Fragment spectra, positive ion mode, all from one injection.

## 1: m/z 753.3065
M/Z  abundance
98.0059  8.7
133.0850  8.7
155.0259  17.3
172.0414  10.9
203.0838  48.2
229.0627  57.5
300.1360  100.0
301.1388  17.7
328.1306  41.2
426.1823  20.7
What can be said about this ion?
Tentatively CC(C)C(NC(=O)N(C)Cc1csc(C(C)(O)CO)n1)C(=O)NC(Cc1ccccc1)CC(O)C(Cc1ccccc1)NC(=O)OCc1cncs1 (C37H48N6O7S2, [M+H]+). Class: Carboxylic acids and derivatives. Confidence 0.62. Retention time: 4.9 min.
Fragment ions: 98.0059 C4H4NS+; 203.0838 C8H15N2O2S+
Ranked candidates for C37H48N6O7S2 [M+H]+: CC(C)C(NC(=O)N(C)Cc1csc(C(C)(O)CO)n1)C(=O)NC(Cc1ccccc1)CC(O)C(Cc1ccccc1)NC(=O)OCc1cncs1 0.62; CC(C)C(NC(=O)N(C)Cc1csc(C(C)(C)OO)n1)C(=O)NC(Cc1ccccc1)CC(O)C(Cc1ccccc1)NC(=O)OCc1cncs1 0.08; other 0.30

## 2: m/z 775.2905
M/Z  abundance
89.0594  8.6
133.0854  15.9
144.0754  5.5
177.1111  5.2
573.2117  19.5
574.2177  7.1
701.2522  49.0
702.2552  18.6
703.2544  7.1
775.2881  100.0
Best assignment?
Best ion formula, uncertain: C37H48N6NaO7S2+. Confidence 0.73. Retention time: 4.9 min.
Ranked candidates for C37H48N6O7S2 [M+Na]+: CC(C)C(NC(=O)N(C)Cc1csc(C(C)(O)CO)n1)C(=O)NC(Cc1ccccc1)CC(O)C(Cc1ccccc1)NC(=O)OCc1cncs1 0.38; CC(C)C(NC(=O)N(C)Cc1csc(C(C)(C)OO)n1)C(=O)NC(Cc1ccccc1)CC(O)C(Cc1ccccc1)NC(=O)OCc1cncs1 0.28; other 0.34

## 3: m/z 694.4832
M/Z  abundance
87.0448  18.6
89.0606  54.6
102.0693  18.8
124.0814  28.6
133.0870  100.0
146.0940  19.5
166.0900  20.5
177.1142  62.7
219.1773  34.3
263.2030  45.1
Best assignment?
Small ions: 87.0448 C4H7O2+. Retention time: 6.5 min.

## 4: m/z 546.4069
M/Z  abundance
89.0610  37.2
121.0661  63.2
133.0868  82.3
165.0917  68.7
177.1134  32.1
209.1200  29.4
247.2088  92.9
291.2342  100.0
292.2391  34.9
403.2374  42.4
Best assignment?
Small ions: 165.0917 C10H13O2+. Retention time: 7.0 min.

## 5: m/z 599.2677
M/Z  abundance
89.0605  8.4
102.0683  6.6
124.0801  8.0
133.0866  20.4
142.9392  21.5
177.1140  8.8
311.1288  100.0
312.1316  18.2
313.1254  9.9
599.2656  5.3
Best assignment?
Small ions: 89.0605 C4H9O2+. Retention time: 5.9 min.

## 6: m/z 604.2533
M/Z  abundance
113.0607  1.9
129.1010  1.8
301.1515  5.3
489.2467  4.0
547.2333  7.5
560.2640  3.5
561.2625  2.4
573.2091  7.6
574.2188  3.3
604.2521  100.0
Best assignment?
Best ion formula, uncertain: C30H39N5NaO5S+. Another ion of the same compound would help confirm this. Confidence 0.88. Retention time: 4.9 min.
Fragment ions: 560.2640 C29H39N5NaO3S+ loss of CO2; 574.2188 C29H35N4NaO5S+•; 604.2521 C30H39N5NaO5S+ (precursor)

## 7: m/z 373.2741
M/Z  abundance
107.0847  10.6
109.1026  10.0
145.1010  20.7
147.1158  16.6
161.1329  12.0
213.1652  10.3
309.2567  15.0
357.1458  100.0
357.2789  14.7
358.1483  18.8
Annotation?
Ion formula C24H37O3+; adduct and structure open. Retention time: 5.7 min.

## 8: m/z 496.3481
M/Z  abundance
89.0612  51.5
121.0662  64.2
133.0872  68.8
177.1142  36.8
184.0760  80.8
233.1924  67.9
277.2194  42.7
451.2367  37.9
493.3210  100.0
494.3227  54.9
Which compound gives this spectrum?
No confident match or formula. Retention time: 6.5 min.

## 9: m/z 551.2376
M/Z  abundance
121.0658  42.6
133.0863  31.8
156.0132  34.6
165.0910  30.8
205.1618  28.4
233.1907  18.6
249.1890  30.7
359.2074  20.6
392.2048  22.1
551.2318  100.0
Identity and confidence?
No annotation. Retention time: 6.1 min.

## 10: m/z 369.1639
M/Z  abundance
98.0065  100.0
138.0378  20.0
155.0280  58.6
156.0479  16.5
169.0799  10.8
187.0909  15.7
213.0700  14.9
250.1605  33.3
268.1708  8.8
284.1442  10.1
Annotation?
Candidate ion formulas, none certain: C21H25N2O2S+, score 0.29. Retention time: 5.3 min.

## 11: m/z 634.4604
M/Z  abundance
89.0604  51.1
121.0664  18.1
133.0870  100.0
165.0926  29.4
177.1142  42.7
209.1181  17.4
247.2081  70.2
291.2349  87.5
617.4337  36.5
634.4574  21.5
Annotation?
Neutral losses: NH3 to 617.4337. Small ions: 89.0604 C4H9O2+. Possible markers: 89.0604 (polyethylene glycol unit). Retention time: 6.9 min.

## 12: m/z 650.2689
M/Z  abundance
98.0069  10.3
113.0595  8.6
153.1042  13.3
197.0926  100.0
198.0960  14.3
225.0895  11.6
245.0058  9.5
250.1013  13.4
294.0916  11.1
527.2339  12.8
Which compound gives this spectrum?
Best ion formula, uncertain: C33H40N5O7S+. Confidence 0.72. Retention time: 5.0 min.
Fragment ions: 113.0595 C6H9O2+; 197.0926 C9H13N2O3+; 250.1013 C12H16N3OS+

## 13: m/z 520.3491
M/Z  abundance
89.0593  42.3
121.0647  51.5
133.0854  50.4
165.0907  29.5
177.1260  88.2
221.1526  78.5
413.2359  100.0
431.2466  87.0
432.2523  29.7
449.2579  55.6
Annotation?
Best ion formula, uncertain: C26H50NO9+. A better scan would help confirm this. Retention time: 5.5 min.

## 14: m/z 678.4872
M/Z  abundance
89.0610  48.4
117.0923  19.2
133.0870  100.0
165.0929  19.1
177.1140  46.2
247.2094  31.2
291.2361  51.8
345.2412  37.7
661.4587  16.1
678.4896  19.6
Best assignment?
Neutral losses: NH3 to 661.4587. Retention time: 7.0 min.

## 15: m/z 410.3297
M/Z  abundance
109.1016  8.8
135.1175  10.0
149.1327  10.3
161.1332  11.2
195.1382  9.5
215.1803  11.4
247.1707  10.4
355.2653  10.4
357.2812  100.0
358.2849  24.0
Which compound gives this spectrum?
Ion formula C24H44NO4+; adduct and structure open. Retention time: 5.9 min.

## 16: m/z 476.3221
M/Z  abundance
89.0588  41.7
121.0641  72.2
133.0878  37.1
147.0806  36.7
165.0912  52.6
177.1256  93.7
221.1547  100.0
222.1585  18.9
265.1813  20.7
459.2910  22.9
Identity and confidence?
Ion formula C24H46NO8+; adduct and structure open. Retention time: 5.5 min.

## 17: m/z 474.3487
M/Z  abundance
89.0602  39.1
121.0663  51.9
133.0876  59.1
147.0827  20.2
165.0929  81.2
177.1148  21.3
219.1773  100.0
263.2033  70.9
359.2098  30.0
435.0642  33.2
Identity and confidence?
Small ions: 89.0602 C4H9O2+. Possible markers: 89.0602 (polyethylene glycol unit). Retention time: 6.4 min.

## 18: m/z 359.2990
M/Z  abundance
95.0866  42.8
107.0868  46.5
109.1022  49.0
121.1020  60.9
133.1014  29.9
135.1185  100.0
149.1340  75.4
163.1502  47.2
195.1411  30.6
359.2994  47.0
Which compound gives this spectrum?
Small ions: 121.1020 C9H13+. Retention time: 6.8 min.

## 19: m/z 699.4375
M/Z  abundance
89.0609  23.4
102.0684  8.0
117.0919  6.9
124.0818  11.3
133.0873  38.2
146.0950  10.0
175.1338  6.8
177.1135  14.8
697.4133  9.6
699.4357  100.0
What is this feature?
Unknown. Retention time: 6.5 min.

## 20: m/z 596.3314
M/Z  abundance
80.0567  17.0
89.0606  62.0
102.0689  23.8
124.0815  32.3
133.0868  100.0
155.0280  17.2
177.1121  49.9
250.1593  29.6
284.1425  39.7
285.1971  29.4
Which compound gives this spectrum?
No confident match or formula. Retention time: 5.3 min.

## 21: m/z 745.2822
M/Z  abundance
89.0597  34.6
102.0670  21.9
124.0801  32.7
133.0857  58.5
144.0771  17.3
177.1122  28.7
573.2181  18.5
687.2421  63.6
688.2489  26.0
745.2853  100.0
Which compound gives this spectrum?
Ion C36H46N6NaO6S2+, likely [M+Na]+ of C36H46N6O6S2; structure open. Another ion of the same compound would help confirm this. Confidence 0.90. Retention time: 5.1 min.
Fragment ions: 144.0771 C5H10N3O2+; 688.2489 C35H43N3NaO6S2+ loss of CH3N3; 745.2853 C36H46N6NaO6S2+ (precursor)

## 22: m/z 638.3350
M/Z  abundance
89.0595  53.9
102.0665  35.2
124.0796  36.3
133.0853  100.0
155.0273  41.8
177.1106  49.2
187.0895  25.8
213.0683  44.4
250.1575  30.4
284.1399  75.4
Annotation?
Ion C34H48N5O5S+, likely [M+H]+ of C34H47N5O5S; structure open. Confidence 0.77. Retention time: 5.0 min.
Fragment ions: 102.0665 C3H8N3O+; 155.0273 C6H7N2OS+; 187.0895 C8H15N2OS+
Ranked candidates for C34H47N5O5S [M+H]+: CC(=O)NC(Cc1ccccc1)C(O)CC(Cc1ccccc1)NC(=O)C(NC(=O)N(C)Cc1csc(C(C)(C)O)n1)C(C)C (in silico) 0.12; CC(=O)NC(Cc1ccccc1)CC(O)C(Cc1ccccc1)NC(=O)C(NC(=O)N(C)Cc1csc(C(C)(C)O)n1)C(C)C (in silico) 0.04; other 0.84

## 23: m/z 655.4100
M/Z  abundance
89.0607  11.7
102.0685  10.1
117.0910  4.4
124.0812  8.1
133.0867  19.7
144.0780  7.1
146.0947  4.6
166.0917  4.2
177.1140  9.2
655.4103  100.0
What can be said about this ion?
No confident match or formula. Retention time: 6.5 min.

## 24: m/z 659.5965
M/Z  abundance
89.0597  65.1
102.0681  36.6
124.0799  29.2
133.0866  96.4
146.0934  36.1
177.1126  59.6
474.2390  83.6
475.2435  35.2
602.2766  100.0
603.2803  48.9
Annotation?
Small ions: 89.0597 C4H9O2+. Possible markers: 89.0597 (polyethylene glycol unit). Retention time: 5.0 min.

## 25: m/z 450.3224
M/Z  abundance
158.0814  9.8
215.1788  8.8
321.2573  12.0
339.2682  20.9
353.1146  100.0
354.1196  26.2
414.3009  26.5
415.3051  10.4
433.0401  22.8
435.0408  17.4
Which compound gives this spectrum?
Ion formula C26H44NO5+; adduct and structure open. Much of the strong signal is not assigned to this ion. Retention time: 5.4 min.

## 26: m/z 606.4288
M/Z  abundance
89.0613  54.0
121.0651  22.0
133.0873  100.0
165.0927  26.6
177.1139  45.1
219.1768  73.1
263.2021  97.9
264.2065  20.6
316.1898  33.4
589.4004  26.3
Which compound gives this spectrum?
Neutral losses: NH3 to 589.4004. Small ions: 121.0651 C8H9O+. Retention time: 6.4 min.

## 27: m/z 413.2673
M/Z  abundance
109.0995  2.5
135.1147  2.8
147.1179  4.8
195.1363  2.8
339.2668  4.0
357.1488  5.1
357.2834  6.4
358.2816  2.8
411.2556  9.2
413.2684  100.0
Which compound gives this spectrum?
Ion C24H38NaO4+, likely [M+Na]+ of C24H38O4; structure open. Retention time: 5.6 min.

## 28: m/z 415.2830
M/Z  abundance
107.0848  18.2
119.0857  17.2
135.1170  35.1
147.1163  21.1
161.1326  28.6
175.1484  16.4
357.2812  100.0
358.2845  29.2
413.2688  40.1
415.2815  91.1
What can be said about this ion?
Ion formula C24H40NaO4+; adduct and structure open. Confidence 1.00. Retention time: 5.6 min.
Fragment ions: 107.0848 C8H11+; 119.0857 C9H11+; 135.1170 C10H15+; 147.1163 C11H15+; 161.1326 C12H17+; 175.1484 C13H19+; 415.2815 C24H40NaO4+ (precursor)

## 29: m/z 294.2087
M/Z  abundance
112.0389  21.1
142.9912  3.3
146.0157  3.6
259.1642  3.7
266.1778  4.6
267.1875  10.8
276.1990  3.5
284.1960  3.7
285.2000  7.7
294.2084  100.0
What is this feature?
Neutral losses: C2H4 to 266.1778. Retention time: 6.3 min.

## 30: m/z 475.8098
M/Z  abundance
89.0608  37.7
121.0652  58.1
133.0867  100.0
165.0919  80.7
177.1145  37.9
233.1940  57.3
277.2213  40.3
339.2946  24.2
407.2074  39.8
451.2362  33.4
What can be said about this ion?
Small ions: 121.0652 C8H9O+. Retention time: 6.5 min.

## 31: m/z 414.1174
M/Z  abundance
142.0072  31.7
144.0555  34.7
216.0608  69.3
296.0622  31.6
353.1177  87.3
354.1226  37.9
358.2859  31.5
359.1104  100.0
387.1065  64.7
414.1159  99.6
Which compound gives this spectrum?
Neutral losses: HCN to 387.1065. Retention time: 6.0 min.

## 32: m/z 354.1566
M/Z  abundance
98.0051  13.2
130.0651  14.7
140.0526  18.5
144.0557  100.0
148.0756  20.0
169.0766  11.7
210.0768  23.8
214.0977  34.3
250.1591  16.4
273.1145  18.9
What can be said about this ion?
Small ions: 130.0651 C9H8N+. Retention time: 5.7 min.

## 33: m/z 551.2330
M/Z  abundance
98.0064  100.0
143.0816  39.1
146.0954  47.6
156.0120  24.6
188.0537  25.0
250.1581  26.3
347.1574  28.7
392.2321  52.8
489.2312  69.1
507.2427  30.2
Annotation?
Tentatively CC(C)C1NC(=O)N(C(Cc2ccccc2)CC(O)C(Cc2ccccc2)NC(=O)OCc2cncs2)C1=O (C29H34N4O5S, [M+H]+). Confidence 0.67. Retention time: 5.4 min.
Fragment ions: 98.0064 C4H4NS+; 143.0816 C6H11N2O2+; 146.0954 C10H12N+; 156.0120 C6H6NO2S+; 347.1574 C22H23N2S+; 392.2321 C24H30N3O2+; 489.2312 C28H33N4O2S+ loss of CH2O3; 507.2427 C28H35N4O3S+ loss of CO2
Ranked candidates for C29H34N4O5S [M+H]+: CC(C)C1NC(=O)N(C(Cc2ccccc2)CC(O)C(Cc2ccccc2)NC(=O)OCc2cncs2)C1=O 0.67; CC(C)C1NC(=O)N(C(Cc2ccccc2)CC(O)C(Cc2ccccc2)N(Cc2cncs2)C(=O)O)C1=O 0.05; other 0.28

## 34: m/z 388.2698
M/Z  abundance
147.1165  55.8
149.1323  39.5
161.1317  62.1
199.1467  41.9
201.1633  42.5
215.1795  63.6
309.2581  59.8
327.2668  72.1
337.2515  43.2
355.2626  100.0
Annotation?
Small ions: 161.1317 C12H17+, 149.1323 C11H17+, 147.1165 C11H15+. Retention time: 5.5 min.

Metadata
Sample origin: Homo sapiens
Instrument: maXis
Preparation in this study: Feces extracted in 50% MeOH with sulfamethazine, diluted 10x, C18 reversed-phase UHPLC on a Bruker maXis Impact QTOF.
Sample metadata: method: C18 RP-UHPLC, Bruker maXis Impact; extract: 50% methanol; material: feces; clinical group: HIV infection with opioid and methamphetamine addiction; treatment: with buffer
Dataset: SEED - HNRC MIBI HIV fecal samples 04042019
Keywords: CMI, SEED, HIV, fecal, Human
